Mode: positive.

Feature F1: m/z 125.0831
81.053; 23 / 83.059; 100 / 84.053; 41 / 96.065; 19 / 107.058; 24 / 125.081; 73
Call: Best ion formula, uncertain: C5H9N4+. This scan alone may not settle the call. It comes off at 8.3 min.

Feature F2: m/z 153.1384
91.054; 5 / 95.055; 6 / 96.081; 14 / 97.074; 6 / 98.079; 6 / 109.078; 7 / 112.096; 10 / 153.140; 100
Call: Composition C9H17N2+; not identified further. It comes off at 8.4 min.

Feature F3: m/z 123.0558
78.032; 16 / 79.054; 21 / 80.051; 100 [C5H6N+ (loss of HNCO)] / 81.069; 12 / 83.061; 52 / 84.062; 8 / 94.066; 9 / 105.044; 10 [C6H5N2+ (loss of H2O)] / 106.028; 11 [C6H4NO+ (loss of NH3)] / 106.065; 10 / 107.059; 8 / 123.056; 84 [C6H7N2O+ (precursor)]
Call: [M+H]+ of C6H6N2O, probably Nicotinamide, NC(=O)c1cccnc1. This scan alone may not settle the call. Confidence 0.84. It comes off at 8.4 min.
Structure candidates for C6H6N2O [M+H]+, most likely first: Nicotinamide, NC(=O)c1cccnc1 (0.84); other (0.16)

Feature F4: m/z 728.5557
81.068; 20 [C6H9+] / 83.086; 9 [C6H11+] / 86.097; 28 [C5H12N+] / 91.054; 6 [C7H7+] / 93.068; 9 [C7H9+] / 95.085; 19 [C7H11+] / 98.985; 4 [H4O4P+] / 104.107; 4 [C5H14NO+] / 105.068; 5 [C8H9+] / 107.085; 7 [C8H11+] / 116.055; 4 / 117.069; 5 [C9H9+] / 119.085; 7 [C9H11+] / 121.101; 4 [C9H13+] / 125.000; 22 / 133.100; 5 [C10H13+] / 135.118; 5 [C10H15+] / 137.132; 4 / 155.010; 4 / 184.074; 100 / 185.077; 3 / 204.178; 4 / 307.303; 5 [C21H39O+] / 337.275; 14 [C21H37O3+] / 339.290; 25 [C21H39O3+] / 362.276; 5 / 390.271; 3 / 728.545; 3
Call: Best ion formula, uncertain: C41H79NO7P+. Likely class: Glycerophospholipids. Confidence 0.88. It comes off at 8.6 min.

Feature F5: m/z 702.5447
79.053; 8 [C6H7+] / 81.070; 17 [C6H9+] / 83.084; 17 [C6H11+] / 86.095; 8 [C5H12N+] / 93.069; 13 [C7H9+] / 95.084; 19 [C7H11+] / 96.088; 5 / 97.098; 6 / 98.984; 10 [H4O4P+] / 99.080; 6 [C6H11O+] / 107.085; 10 [C8H11+] / 108.090; 10 / 109.103; 10 / 121.103; 15 [C9H13+] / 124.996; 14 / 137.134; 6 [C10H17+] / 143.015; 8 / 167.978; 6 / 184.074; 100 / 273.176; 6 / 313.282; 11 / 337.276; 7 / 339.293; 29 / 340.295; 6 / 364.262; 8 / 390.289; 6 / 439.196; 6 / 700.526; 6
Call: Best ion formula, uncertain: C39H77NO7P+. Confidence 0.64. It comes off at 8.6 min.

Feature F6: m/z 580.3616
86.096; 42 [C5H12N+] / 87.100; 2 / 98.984; 2 / 104.106; 4 [C5H14NO+] / 125.000; 34 / 135.973; 2 / 184.074; 100 / 185.075; 5 / 580.366; 4 [C28H55NO9P+ (precursor)]
Call: Likely formula C28H54NO9P ([M+H]+, ion C28H55NO9P+). Likely class: Glycerophospholipids. Confidence 0.92. It comes off at 8.8 min.

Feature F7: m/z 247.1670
83.060; 24 [C4H7N2+] / 94.945; 7 / 107.061; 23 [C6H7N2+] / 123.094; 6 / 124.087; 100 [C6H10N3+] / 132.068; 5 / 134.992; 3 / 136.977; 4 / 137.964; 5 / 138.978; 4 / 139.071; 4 / 146.098; 5 / 148.088; 19 [C8H10N3+ (loss of C4H9N3)] / 165.114; 6 [C8H13N4+ (loss of C4H6N2)] / 173.921; 4 / 175.052; 5 / 189.111; 6 / 205.975; 3 / 207.129; 4 / 247.164; 8 [C12H19N6+ (precursor)]
Call: Best ion formula, uncertain: C12H19N6+. Confidence 0.74. It comes off at 8.8 min.

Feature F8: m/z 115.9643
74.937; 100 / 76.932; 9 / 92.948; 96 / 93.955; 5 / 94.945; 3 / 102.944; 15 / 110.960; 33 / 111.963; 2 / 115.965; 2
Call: Reads as inorganic or metal-containing ion. Confidence 0.80. It comes off at 8.9 min.

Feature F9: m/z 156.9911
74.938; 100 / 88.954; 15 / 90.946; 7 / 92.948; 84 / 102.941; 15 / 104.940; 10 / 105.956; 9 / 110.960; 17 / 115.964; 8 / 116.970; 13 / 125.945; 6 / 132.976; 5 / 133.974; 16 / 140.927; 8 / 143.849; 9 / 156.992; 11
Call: Reads as inorganic or metal-containing ion. Confidence 0.80. It comes off at 8.9 min.

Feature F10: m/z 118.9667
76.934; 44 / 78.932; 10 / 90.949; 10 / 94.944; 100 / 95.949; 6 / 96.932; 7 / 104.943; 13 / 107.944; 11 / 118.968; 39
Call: Reads as inorganic or metal-containing ion. Confidence 0.80. It comes off at 9.0 min.

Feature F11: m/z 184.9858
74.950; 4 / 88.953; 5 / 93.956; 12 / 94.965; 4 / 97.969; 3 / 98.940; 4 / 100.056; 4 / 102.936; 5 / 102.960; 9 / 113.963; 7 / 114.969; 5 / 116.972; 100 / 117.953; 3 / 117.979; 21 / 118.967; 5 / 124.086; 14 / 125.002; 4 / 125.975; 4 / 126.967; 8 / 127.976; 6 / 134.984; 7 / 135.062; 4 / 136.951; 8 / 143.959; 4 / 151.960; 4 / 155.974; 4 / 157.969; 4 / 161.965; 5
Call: Reads as inorganic or metal-containing ion. This scan alone may not settle the call. Confidence 0.78. It comes off at 9.0 min.

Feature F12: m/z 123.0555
80.049; 100 [C5H6N+ (loss of HNCO)] / 81.938; 5 / 83.059; 4 / 90.949; 21 / 91.955; 5 / 93.954; 2 / 95.059; 6 [C5H7N2+ (loss of CO)] / 96.045; 23 [C5H6NO+ (loss of HCN)] / 96.069; 6 / 99.948; 64 / 100.941; 4 / 105.058; 4 / 108.963; 11 / 113.969; 6 / 116.972; 3 / 117.959; 23 / 118.957; 5 / 119.912; 3 / 123.055; 96 [C6H7N2O+ (precursor)]
Call: Likely formula C6H6N2O ([M+H]+, ion C6H7N2O+). This scan alone may not settle the call. Confidence 0.90. It comes off at 9.0 min.
Structure candidates for C6H6N2O [M+H]+, most likely first: Nicotinamide, NC(=O)c1cccnc1 (0.30); Isonicotinamide, NC(=O)c1ccncc1 (0.11); 5H-imidazo[2,1-b][1,3]oxazine, C1=COc2nccn2C1 (0.03); other (0.56)

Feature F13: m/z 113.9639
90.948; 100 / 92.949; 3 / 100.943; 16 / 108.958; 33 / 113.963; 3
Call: Reads as iron adduct ion (FeC2H4NO+). Confidence 0.96. It comes off at 9.0 min.

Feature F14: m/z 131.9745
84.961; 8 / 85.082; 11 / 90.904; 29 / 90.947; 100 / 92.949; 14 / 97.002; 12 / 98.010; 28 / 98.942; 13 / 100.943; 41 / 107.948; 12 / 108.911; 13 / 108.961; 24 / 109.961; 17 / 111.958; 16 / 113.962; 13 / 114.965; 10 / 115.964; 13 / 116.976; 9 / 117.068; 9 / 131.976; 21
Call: Reads as inorganic or metal-containing ion. This scan alone may not settle the call. Confidence 0.76. It comes off at 9.0 min.

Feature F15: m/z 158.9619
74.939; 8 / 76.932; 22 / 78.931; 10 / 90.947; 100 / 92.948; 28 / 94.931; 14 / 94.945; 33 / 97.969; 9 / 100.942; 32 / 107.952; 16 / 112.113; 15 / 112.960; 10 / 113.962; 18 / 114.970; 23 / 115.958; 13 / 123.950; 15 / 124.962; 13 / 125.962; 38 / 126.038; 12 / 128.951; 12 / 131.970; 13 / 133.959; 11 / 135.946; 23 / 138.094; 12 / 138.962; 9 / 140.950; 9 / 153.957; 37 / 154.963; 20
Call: Reads as inorganic or metal-containing ion. This scan alone may not settle the call. Confidence 0.76. It comes off at 9.1 min.

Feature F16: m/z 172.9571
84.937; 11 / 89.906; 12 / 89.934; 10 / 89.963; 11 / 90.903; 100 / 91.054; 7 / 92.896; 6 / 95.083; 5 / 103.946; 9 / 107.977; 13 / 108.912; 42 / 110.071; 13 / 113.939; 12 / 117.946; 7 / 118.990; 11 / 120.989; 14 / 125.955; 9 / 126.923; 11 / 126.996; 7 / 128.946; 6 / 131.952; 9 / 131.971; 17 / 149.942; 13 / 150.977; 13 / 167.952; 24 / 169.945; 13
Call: Reads as inorganic or metal-containing ion. This scan alone may not settle the call. Confidence 0.78. It comes off at 9.1 min.

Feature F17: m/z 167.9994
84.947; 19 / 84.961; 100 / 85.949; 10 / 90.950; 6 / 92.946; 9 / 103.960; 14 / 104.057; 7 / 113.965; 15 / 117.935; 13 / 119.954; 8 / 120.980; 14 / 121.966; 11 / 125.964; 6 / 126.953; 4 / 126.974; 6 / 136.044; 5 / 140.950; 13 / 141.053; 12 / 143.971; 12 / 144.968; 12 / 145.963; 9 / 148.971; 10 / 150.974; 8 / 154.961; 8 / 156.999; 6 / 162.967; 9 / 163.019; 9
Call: Reads as inorganic or metal-containing ion. This scan alone may not settle the call. Confidence 0.78. It comes off at 9.1 min.

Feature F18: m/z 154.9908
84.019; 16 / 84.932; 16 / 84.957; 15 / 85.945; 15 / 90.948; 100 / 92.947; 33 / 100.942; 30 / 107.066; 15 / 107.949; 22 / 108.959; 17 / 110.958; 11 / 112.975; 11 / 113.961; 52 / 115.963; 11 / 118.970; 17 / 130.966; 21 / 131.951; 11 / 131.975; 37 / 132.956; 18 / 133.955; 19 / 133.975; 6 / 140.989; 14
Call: Reads as inorganic or metal-containing ion. This scan alone may not settle the call. Confidence 0.78. It comes off at 9.1 min.

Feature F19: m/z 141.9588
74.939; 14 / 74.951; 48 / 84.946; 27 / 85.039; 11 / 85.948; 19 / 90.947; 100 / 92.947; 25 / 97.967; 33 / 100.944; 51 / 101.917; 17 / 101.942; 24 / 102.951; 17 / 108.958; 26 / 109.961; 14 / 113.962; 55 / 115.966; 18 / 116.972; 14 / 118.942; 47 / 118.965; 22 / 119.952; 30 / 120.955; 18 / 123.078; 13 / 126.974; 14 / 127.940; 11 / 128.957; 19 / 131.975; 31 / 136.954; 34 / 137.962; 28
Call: Reads as inorganic or metal-containing ion. This scan alone may not settle the call. Confidence 0.78. It comes off at 9.1 min.

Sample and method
Instrument: maXis
Run type: pooled QC
Study: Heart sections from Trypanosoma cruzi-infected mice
